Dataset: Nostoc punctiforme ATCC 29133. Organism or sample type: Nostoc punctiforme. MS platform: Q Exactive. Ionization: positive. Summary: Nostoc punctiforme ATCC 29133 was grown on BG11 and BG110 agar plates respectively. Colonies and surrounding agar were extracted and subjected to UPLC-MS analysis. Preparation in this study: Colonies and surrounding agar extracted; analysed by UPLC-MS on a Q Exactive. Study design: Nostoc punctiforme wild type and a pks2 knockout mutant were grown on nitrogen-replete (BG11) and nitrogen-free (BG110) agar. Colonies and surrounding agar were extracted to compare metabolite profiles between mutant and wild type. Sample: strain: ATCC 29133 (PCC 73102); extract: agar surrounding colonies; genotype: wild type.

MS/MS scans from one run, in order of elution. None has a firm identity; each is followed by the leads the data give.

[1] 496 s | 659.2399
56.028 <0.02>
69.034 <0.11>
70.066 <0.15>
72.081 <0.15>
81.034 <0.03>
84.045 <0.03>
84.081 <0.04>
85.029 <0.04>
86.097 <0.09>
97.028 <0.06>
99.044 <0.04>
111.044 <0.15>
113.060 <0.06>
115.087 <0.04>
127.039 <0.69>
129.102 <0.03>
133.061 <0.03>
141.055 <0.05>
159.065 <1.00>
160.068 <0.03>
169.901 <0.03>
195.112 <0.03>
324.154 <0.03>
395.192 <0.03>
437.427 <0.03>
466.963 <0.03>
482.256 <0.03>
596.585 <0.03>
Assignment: Small ions: 111.044 C6H7O2+, 97.028 C5H5O2+, 86.097 C5H12N+, 72.081 C4H10N+, 70.066 C4H8N+, 69.034 C4H5O+.

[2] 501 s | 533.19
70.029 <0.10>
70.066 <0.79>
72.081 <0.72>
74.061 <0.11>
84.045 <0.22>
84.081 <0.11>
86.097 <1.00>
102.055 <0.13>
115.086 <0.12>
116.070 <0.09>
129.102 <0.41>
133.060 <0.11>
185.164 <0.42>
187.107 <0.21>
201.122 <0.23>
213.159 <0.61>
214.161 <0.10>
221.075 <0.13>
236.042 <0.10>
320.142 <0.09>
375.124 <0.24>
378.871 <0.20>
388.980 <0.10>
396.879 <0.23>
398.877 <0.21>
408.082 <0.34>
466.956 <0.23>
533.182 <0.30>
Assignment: Small ions: 115.086 C5H11N2O+, 102.055 C4H8NO2+, 86.097 C5H12N+, 84.081 C5H10N+, 84.045 C4H6NO+, 74.061 C3H8NO+, 72.081 C4H10N+, 70.066 C4H8N+. Often a marker: 86.097 (leucine or isoleucine immonium), 84.045 (glutamate or glutamine fragment), 70.066 (proline immonium); isomers are possible.

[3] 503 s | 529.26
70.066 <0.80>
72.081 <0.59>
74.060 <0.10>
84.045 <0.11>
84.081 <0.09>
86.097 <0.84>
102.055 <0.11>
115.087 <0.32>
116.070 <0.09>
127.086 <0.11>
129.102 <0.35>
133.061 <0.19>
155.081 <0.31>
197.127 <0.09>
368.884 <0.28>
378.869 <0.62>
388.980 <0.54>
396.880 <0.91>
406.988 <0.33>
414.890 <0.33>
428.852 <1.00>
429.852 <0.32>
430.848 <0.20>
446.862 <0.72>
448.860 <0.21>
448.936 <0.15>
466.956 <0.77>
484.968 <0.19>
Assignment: Small ions: 115.087 C5H11N2O+, 102.055 C4H8NO2+, 86.097 C5H12N+, 84.081 C5H10N+, 84.045 C4H6NO+, 74.060 C3H8NO+, 72.081 C4H10N+, 70.066 C4H8N+. Often a marker: 86.097 (leucine or isoleucine immonium), 70.066 (proline immonium); isomers are possible.
